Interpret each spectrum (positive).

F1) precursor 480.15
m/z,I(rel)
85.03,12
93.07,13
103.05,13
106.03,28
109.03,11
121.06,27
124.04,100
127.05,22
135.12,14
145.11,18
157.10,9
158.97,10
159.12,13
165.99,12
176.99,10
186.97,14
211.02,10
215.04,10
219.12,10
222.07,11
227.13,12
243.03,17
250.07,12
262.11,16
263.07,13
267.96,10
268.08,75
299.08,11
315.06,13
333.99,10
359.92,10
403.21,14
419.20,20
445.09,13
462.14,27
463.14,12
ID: Likely formula C20H27NO11 ([M+Na]+, ion C20H27NNaO11+). This scan alone may not settle the call. Retention 125 s.
Ranked candidates for C20H27NO11 [M+Na]+: CC1OC(OC2C(OC(C#N)c3ccc(O)cc3)OC(CO)C(O)C2O)C(O)C(O)C1O: 10%; other: 90%

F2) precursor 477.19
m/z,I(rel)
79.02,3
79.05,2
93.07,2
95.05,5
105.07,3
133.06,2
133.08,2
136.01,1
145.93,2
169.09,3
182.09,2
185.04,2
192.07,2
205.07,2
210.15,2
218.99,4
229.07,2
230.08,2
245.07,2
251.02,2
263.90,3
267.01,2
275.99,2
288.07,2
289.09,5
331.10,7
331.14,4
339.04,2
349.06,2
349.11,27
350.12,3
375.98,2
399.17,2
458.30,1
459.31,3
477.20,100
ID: Best ion formula, uncertain: C19H34NaO12+. Retention 128 s.

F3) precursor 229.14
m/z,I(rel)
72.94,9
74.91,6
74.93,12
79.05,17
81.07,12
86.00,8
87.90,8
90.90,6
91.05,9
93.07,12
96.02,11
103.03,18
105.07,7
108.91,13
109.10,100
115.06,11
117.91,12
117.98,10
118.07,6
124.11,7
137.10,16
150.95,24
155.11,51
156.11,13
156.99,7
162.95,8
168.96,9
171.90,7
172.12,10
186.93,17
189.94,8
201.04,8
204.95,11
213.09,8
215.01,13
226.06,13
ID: Best ion formula, uncertain: C12H21O4+. Retention 172 s.
Ranked candidates for C12H20O4 [M+H]+: COC(=O)C1CCC(C)(C(=O)OC)C1(C)C: 10%; other: 90%

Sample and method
MS platform: Maxis II HD Bruker q-TOF
This injection: run type: standard
Project: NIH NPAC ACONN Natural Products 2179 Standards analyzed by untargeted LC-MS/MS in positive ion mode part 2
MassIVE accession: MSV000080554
